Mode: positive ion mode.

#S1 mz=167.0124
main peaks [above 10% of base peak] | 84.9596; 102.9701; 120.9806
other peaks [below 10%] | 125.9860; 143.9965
Reads as inorganic or metal-containing ion. Eluted at 3.8 min.

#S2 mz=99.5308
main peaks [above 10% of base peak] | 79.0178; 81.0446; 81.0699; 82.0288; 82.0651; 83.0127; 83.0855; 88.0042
No annotation. Eluted at 3.8 min.

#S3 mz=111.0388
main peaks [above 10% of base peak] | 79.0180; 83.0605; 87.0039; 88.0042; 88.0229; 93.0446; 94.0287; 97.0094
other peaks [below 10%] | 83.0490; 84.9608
Not annotated. Eluted at 3.8 min.

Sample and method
Sample origin: Homo sapiens
Mass spectrometer: Q Exactive
Study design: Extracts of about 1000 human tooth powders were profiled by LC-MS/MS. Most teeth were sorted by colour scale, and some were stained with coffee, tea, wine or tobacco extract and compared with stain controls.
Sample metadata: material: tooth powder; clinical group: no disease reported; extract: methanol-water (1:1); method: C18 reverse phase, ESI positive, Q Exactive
Data set: phase2 1000 teeth
